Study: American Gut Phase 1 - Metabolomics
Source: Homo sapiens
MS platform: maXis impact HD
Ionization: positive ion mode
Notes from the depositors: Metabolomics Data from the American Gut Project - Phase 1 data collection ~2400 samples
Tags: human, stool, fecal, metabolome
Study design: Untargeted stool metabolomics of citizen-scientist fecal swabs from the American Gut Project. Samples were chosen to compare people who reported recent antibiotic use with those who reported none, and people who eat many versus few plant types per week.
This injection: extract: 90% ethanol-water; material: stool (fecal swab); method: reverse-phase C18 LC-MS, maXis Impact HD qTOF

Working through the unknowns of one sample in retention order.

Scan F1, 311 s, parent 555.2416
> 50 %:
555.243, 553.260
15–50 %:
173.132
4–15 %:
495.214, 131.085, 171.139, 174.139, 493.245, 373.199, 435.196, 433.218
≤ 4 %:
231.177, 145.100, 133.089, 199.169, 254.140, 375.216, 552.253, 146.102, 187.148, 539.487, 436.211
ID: Ion formula probably C25H40NaO12+. A better scan would help confirm this.

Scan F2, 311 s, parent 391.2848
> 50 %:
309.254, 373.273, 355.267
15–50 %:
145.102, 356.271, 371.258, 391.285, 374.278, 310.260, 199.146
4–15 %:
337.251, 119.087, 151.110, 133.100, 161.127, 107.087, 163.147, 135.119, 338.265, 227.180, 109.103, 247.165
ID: The ion is C24H39O4+. A better scan would help confirm this.

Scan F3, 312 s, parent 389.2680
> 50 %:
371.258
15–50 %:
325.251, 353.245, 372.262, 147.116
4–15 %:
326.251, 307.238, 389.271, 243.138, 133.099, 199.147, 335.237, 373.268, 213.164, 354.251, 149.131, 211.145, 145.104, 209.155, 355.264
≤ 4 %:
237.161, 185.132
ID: Peaks explained: 371.258 C24H35O3+, 353.245 C24H33O2+, 325.251 C23H33O+. [M+H]+ of C24H36O4; a weak lead is 3,12-Diketocholanic acid, CC(CCC(=O)O)C1CCC2C3CCC4CC(=O)CCC4(C)C3CC(=O)C12C or something close to it. Class: Steroids and steroid derivatives.
Possible structures for C24H36O4 [M+H]+ (probability): 3,12-Diketocholanic acid, CC(CCC(=O)O)C1CCC2C3CCC4CC(=O)CCC4(C)C3CC(=O)C12C (0.32) | 7,12-Dioxo-5beta-cholan-24-oic acid, CC(CCC(=O)O)C1CCC2C3C(=O)CC4CCCCC4(C)C3CC(=O)C12C (0.05) | not listed (0.63)

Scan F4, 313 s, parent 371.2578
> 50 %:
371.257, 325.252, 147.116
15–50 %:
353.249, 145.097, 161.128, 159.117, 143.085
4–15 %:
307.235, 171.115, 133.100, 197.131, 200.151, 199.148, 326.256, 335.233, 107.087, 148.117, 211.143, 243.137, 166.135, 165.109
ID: The ion is C24H35O3+. A better scan would help confirm this.

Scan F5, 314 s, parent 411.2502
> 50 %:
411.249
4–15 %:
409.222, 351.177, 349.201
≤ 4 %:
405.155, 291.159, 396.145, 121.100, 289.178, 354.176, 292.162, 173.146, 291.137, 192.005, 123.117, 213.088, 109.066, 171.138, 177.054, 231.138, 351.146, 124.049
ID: Ion formula probably C24H36NaO4+. A better scan would help confirm this.

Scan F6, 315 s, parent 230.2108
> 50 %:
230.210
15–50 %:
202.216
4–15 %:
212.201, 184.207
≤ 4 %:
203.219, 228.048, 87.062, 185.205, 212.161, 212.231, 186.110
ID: Likely formula C13H27NO2 ([M+H]+, ion C13H28NO2+). A better scan would help confirm this.

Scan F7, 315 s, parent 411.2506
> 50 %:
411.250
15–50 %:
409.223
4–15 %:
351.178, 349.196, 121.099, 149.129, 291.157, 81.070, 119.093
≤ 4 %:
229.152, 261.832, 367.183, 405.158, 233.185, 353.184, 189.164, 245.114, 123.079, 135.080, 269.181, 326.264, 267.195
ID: Ion formula probably C24H36NaO4+. A better scan would help confirm this.

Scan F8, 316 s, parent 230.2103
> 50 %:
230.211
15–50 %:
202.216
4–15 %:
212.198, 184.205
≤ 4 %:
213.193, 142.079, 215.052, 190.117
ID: Likely formula C13H27NO2 ([M+H]+, ion C13H28NO2+). A better scan would help confirm this.

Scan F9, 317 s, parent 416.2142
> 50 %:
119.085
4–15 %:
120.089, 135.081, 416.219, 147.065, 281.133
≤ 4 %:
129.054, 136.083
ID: Ion formula probably C17H30N5O7+. This spectrum alone may not be enough to confirm it.

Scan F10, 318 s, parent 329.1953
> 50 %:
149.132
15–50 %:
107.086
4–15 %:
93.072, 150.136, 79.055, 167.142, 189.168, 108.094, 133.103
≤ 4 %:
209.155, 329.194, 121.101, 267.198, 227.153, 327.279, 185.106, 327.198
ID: Likely formula C17H28O6 ([M+H]+, ion C17H29O6+). A better scan would help confirm this.

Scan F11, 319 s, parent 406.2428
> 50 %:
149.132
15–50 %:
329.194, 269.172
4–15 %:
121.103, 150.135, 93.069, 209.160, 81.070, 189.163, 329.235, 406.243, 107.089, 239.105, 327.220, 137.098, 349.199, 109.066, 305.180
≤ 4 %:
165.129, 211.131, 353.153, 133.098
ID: Ion formula probably C19H36NO8+. A better scan would help confirm this.

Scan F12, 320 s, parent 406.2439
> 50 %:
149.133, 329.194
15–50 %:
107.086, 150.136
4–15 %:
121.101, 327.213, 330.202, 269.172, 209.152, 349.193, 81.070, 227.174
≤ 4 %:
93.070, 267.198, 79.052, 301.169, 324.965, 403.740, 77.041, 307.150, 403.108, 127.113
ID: Ion formula probably C19H36NO8+. A better scan would help confirm this.

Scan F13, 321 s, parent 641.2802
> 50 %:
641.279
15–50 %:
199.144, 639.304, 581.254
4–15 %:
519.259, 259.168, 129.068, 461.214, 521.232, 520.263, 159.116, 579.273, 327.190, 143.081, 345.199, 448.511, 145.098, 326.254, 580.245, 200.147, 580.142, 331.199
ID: Ion formula probably C29H46NaO14+. A better scan would help confirm this.

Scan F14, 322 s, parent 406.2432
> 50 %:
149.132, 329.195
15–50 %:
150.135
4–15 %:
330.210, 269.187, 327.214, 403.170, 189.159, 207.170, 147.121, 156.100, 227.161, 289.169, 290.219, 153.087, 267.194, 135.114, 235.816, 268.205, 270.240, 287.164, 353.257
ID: Main product ions: 329.195 C17H29O6+, 267.194 C16H27O3+, 149.132 C11H17+. Ion formula probably C19H36NO8+.

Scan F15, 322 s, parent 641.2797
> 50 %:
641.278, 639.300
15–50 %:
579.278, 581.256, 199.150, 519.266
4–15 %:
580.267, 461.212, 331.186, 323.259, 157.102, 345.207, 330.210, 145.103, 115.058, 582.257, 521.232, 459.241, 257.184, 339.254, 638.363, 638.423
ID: Ion formula probably C29H46NaO14+. A better scan would help confirm this.

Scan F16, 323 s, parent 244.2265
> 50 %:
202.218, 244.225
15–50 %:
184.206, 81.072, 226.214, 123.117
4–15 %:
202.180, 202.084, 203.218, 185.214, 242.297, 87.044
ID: The ion is C14H30NO2+. A better scan would help confirm this.

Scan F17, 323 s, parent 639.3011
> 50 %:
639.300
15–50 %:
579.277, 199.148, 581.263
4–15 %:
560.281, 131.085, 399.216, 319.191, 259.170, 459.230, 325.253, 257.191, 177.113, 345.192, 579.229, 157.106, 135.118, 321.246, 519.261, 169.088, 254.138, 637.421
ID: Ion formula probably C30H48NaO13+. A better scan would help confirm this.

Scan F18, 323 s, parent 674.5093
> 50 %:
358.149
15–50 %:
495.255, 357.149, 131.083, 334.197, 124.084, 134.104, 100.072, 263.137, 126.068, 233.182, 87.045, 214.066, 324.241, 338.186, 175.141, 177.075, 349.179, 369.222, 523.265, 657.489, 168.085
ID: Ion formula probably C33H72NO12+. A better scan would help confirm this.

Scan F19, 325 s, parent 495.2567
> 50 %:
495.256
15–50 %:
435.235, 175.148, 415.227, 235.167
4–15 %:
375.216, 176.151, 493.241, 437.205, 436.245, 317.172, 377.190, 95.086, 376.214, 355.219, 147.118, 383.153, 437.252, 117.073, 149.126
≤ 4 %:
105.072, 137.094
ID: Ion formula probably C24H40NaO9+. A better scan would help confirm this.

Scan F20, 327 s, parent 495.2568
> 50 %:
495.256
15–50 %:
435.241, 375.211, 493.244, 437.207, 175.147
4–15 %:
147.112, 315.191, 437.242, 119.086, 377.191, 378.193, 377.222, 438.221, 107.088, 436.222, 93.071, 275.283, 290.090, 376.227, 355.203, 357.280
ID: Ion formula probably C24H40NaO9+. A better scan would help confirm this.

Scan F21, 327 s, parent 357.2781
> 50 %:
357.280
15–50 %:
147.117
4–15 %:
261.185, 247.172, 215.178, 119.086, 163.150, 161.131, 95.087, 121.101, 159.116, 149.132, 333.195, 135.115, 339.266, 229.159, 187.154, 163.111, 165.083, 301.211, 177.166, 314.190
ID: Main product ions: 261.185 C17H25O2+, 215.178 C16H23+, 147.117 C11H15+. The ion is C24H37O2+.

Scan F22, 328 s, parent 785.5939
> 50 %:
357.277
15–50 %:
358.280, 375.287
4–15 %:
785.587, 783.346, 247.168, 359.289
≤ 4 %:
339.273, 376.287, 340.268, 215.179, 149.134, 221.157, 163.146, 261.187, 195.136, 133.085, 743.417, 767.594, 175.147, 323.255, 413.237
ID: The ion is C48H81O8+. A better scan would help confirm this.
